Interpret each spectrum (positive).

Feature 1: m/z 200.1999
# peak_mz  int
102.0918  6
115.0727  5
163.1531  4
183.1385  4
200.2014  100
C12H26NO+; most likely C12H25NO as [M+H]+. No structure assigned. Retention 5.7 min.

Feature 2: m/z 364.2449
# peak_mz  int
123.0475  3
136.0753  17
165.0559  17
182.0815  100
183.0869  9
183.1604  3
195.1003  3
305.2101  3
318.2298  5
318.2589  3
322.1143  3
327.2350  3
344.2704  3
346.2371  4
Fragments: 346.2371 C21H32NO3+, 182.0815 C9H12NO3+, 165.0559 C9H9O3+, 136.0753 C8H10NO+. [M+H]+ of C21H33NO4; a weak lead is N-Dodecanoyl-Tyrosine, CCCCCCCCCCCC(=O)NC(Cc1ccc(O)cc1)C(=O)O or something close to it. Estimated probability 0.58. Retention 5.7 min.
Structure candidates for C21H33NO4 [M+H]+, most likely first: N-Dodecanoyl-Tyrosine, CCCCCCCCCCCC(=O)NC(Cc1ccc(O)cc1)C(=O)O, p=0.43; other, p=0.57

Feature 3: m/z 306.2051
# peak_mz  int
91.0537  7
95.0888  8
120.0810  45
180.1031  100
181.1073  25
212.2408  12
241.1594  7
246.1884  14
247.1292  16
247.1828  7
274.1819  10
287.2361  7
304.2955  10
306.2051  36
Fragments: 274.1819 C17H24NO2+, 180.1031 C10H14NO2+, 120.0810 C8H10N+, 91.0537 C7H7+. [M+H]+ of C18H27NO3; probably Phe-C9:0, CCCCCCCCC(=O)NC(Cc1ccccc1)C(=O)O or a near isomer. Estimated probability 0.79. Retention 5.7 min.
Structure candidates for C18H27NO3 [M+H]+, most likely first: Phe-C9:0, CCCCCCCCC(=O)NC(Cc1ccccc1)C(=O)O, p=0.38; 3-(octanoylamino)-4-phenylbutanoic acid, CCCCCCCC(=O)NC(CC(=O)O)Cc1ccccc1, p=0.03; methyl 2-(octanoylamino)-3-phenylpropanoate, CCCCCCCC(=O)NC(Cc1ccccc1)C(=O)OC (in silico), p=0.03; other, p=0.56

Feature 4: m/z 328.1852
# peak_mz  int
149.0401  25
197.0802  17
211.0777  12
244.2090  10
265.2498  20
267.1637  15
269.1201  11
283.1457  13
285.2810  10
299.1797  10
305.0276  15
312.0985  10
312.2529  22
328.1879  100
Tentative composition C18H27NNaO3+. This ion alone may not settle the call. Retention 5.7 min.

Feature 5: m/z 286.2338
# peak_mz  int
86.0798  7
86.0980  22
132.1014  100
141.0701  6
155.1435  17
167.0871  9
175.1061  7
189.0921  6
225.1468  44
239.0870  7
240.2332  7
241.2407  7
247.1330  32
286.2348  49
C16H32NO3+; most likely C16H31NO3 as [M+H]+. No structure assigned. Likely class: Carboxylic acids and derivatives. Estimated probability 0.82. Retention 5.7 min.
Structure candidates for C16H31NO3 [M+H]+, most likely first: 2-(decanoylamino)hexanoic acid, CCCCCCCCCC(=O)NC(CCCC)C(=O)O, p=0.14; Leu-C10:0, CCCCCCCCCC(=O)NC(CC(C)C)C(=O)O, p=0.04; other, p=0.82

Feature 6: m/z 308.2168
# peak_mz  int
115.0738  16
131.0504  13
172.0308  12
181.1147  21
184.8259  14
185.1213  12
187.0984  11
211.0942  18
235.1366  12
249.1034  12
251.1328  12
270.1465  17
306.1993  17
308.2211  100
The ion is C16H31NNaO3+. This ion alone may not settle the call. Retention 5.7 min.

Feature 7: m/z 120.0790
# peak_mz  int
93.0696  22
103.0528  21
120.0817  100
Tentative composition C8H10N+. May be an in-source fragment. Estimated probability 0.89. Retention 5.8 min.

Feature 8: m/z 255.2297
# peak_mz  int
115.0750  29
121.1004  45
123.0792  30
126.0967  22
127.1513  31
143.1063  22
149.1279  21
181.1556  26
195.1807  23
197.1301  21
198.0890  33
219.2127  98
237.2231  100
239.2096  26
Assigned ions: 237.2231 C16H29O+, 219.2127 C16H27+, 121.1004 C9H13+. The ion is C16H31O2+. Retention 5.8 min.

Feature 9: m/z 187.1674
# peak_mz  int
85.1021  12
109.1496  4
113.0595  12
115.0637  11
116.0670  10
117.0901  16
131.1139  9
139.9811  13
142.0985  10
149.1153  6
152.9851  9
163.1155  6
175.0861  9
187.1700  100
Tentative composition C11H23O2+. Retention 5.8 min.

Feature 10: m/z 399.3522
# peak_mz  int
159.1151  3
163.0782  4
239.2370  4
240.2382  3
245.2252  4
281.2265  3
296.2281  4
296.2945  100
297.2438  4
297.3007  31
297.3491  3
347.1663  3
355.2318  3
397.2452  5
[M+H]+ of C23H46N2O3; a weak lead is pendecamaine, CCCCCCCCCCCCCCCC(=O)NCCC[N+](C)(C)CC(=O)[O-] or something close to it. A better scan would help confirm this. Estimated probability 0.64. Retention 5.9 min.
Structure candidates for C23H46N2O3 [M+H]+, most likely first: pendecamaine, CCCCCCCCCCCCCCCC(=O)NCCC[N+](C)(C)CC(=O)[O-], p=0.64; other, p=0.36

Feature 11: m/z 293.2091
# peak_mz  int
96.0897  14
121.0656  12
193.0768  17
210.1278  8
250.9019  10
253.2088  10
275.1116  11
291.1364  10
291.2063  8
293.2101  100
Tentative composition C16H30NaO3+. This ion alone may not settle the call. Retention 5.9 min.

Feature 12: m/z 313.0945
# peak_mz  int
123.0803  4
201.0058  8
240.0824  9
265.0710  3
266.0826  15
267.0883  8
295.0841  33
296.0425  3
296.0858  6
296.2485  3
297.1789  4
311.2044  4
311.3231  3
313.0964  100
Tentative composition C20H13N2O2+. A better scan would help confirm this. Retention 6.0 min.

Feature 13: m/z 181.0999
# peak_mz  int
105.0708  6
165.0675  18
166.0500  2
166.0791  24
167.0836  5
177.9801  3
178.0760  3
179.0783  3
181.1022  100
Tentative composition C14H13+. A better scan would help confirm this. Retention 6.1 min.

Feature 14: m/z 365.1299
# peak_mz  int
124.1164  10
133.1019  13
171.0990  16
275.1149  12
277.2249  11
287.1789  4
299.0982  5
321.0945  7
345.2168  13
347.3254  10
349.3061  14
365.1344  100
Tentative composition C20H22NaO5+. This ion alone may not settle the call. Retention 6.1 min.

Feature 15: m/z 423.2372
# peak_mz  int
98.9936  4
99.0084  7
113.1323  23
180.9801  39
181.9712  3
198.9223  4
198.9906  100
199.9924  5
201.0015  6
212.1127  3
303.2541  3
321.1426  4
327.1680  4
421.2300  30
Peaks explained: 198.9906 C4H7O7S+, 180.9801 C4H5O6S+, 113.1323 C8H17+, 99.0084 C4H3O3+. Tentatively Docusate, CCCCC(CC)COC(=O)CC(C(=O)OCC(CC)CCCC)S(=O)(=O)O (C20H38O7S, [M+H]+). Likely class: Fatty Acyls. Estimated probability 0.60. Retention 6.1 min.
Structure candidates for C20H38O7S [M+H]+, most likely first: Docusate, CCCCC(CC)COC(=O)CC(C(=O)OCC(CC)CCCC)S(=O)(=O)O, p=0.60; CC(COC(=O)CC(C(=O)OCC(C)CC(C)(C)C)S(=O)(=O)O)CC(C)(C)C, p=0.04; CC(C)CCCC(C)OC(=O)CC(C(=O)OC(C)CCCC(C)C)S(=O)(=O)O, p=0.04; 1,4-dioctoxy-1,4-dioxobutane-2-sulfonic acid, CCCCCCCCOC(=O)CC(C(=O)OCCCCCCCC)S(=O)(=O)O, p=0.03; 1,4-di(octan-3-yloxy)-1,4-dioxobutane-2-sulfonic acid, CCCCCC(CC)OC(=O)CC(C(=O)OC(CC)CCCCC)S(=O)(=O)O, p=0.03; other, p=0.26

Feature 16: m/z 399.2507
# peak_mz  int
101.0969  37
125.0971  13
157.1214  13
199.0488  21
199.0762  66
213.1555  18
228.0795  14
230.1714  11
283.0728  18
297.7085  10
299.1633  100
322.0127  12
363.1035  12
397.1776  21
[M+H]+ of C18H39O7P; a weak lead is Tri(butoxyethyl)phosphate, CCCCOCCOP(=O)(OCCOCCCC)OCCOCCCC or something close to it. Retention 6.1 min.

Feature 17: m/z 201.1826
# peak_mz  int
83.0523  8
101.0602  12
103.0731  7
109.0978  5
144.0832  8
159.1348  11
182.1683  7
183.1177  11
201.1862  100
The ion is C12H25O2+. A better scan would help confirm this. Retention 6.3 min.

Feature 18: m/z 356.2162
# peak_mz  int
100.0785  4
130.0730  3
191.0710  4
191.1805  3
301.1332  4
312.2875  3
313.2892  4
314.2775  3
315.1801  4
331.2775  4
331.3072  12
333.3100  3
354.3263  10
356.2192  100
The ion is C20H31NNaO3+. This ion alone may not settle the call. Retention 6.3 min.

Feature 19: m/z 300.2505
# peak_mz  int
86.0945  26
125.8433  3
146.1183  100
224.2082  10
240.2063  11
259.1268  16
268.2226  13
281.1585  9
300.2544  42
Tentative composition C17H34NO3+. Estimated probability 0.73. Retention 6.3 min.
Structure candidates for C17H33NO3 [M+H]+, most likely first: methyl 2-(decanoylamino)-3-methylpentanoate, CCCCCCCCCC(=O)NC(C(=O)OC)C(C)CC, p=0.13; methyl 2-(decanoylamino)-4-methylpentanoate, CCCCCCCCCC(=O)NC(CC(C)C)C(=O)OC, p=0.06; 3-(decanoylamino)-5-methylhexanoic acid, CCCCCCCCCC(=O)NC(CC(=O)O)CC(C)C, p=0.05; other, p=0.76

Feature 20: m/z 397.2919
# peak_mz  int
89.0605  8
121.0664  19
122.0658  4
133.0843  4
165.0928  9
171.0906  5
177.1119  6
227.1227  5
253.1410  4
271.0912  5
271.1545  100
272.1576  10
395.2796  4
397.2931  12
Fragment formulas: 271.1545 C14H23O5+, 165.0928 C10H13O2+, 121.0664 C8H9O+. [M+H]+ of C23H40O5; a weak lead is CCCCCCC(C)(C)c1ccc(OCCOCCOCCOCCO)cc1 or something close to it. Estimated probability 0.50. Retention 6.5 min.
Structure candidates for C23H40O5 [M+H]+, most likely first: CCCCCCC(C)(C)c1ccc(OCCOCCOCCOCCO)cc1, p=0.38; CCCC(C)(CC(C)C)c1ccc(OCCOCCOCCOCCO)cc1, p=0.05; CCC(C)CCC(CC)c1ccc(OCCOCCOCCOCCO)cc1, p=0.04; other, p=0.53

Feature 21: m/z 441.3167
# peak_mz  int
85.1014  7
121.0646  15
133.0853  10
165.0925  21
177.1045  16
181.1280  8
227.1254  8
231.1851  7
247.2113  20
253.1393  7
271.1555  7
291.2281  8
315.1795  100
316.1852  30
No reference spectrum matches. No confident formula. Fragments with one fitting formula: 85.1014 C6H13+. Retention 6.5 min.

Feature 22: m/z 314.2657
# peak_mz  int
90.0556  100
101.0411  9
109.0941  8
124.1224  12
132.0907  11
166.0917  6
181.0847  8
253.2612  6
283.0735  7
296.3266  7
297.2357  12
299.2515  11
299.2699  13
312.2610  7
Tentative composition C18H36NO3+. Estimated probability 0.64. Retention 6.6 min.

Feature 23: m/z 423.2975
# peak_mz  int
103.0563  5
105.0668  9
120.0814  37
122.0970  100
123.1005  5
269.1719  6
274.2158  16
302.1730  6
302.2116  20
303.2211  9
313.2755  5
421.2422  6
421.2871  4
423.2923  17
Fragment formulas: 122.0970 C8H12N+, 120.0814 C8H10N+. Tentative composition C27H39N2O2+. Estimated probability 0.63. Retention 6.6 min.

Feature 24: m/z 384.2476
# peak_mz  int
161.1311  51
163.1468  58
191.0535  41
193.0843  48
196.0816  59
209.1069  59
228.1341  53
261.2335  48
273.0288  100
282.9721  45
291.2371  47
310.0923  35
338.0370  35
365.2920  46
The ion is C22H35NNaO3+. This ion alone may not settle the call. Retention 6.9 min.

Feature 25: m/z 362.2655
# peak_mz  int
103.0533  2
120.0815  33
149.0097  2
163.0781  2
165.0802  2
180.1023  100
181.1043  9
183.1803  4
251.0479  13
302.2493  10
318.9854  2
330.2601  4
Fragments: 302.2493 C20H32NO+, 180.1023 C10H14NO2+, 120.0815 C8H10N+. [M+H]+ of C22H35NO3; a weak lead is methyl (2S)-2-(dodecanoylamino)-3-phenylpropanoate, CCCCCCCCCCCC(=O)NC(Cc1ccccc1)C(=O)OC or something close to it. Likely class: Carboxylic acids and derivatives. Estimated probability 0.56. Retention 6.9 min.
Structure candidates for C22H35NO3 [M+H]+, most likely first: methyl (2S)-2-(dodecanoylamino)-3-phenylpropanoate, CCCCCCCCCCCC(=O)NC(Cc1ccccc1)C(=O)OC, p=0.56; other, p=0.44

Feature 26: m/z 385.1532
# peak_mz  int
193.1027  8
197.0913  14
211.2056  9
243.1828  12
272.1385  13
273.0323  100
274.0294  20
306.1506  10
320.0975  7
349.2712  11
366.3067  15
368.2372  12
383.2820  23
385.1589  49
Tentative composition C20H27NaO4P+. A better scan would help confirm this. Retention 6.9 min.

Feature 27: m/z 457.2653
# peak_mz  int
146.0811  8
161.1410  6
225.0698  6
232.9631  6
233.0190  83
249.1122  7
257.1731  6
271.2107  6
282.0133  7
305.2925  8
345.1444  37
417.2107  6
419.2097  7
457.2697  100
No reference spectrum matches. No confident formula. Fragments with one fitting formula: 161.1410 C6H17N4O+, 146.0811 C6H12NO3+. Retention 7.0 min.

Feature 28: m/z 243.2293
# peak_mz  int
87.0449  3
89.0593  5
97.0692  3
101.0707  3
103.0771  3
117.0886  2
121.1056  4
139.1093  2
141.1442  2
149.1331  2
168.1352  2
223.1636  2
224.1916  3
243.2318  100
Peaks explained: 103.0771 C5H11O2+, 87.0449 C4H7O2+. C15H31O2+; most likely C15H30O2 as [M+H]+. No structure assigned. Retention 7.2 min.

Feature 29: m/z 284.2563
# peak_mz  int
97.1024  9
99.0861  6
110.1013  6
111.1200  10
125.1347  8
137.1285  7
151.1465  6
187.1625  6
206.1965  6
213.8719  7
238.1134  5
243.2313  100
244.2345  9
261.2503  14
Tentative composition C17H34NO2+. This ion alone may not settle the call. Estimated probability 0.76. Retention 7.2 min.

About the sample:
Organism or sample type: Staphylococcus aureus
Instrument: maXis
Preparation in this study: Mouse samples and SA113 culture extracts (EtOAc/CHCl3 or MeOH) analysed by LC-MS on a maXis qTOF instrument.
Study design: Mice with atopic dermatitis model samples grouped G1 to G4 were analysed by LC-MS, alongside cultures of Staphylococcus aureus SA113 extracted with different solvents. Blanks and a standard mix were run for quality control.
Sample metadata: strain: SA113; extract: ethyl acetate/chloroform
Data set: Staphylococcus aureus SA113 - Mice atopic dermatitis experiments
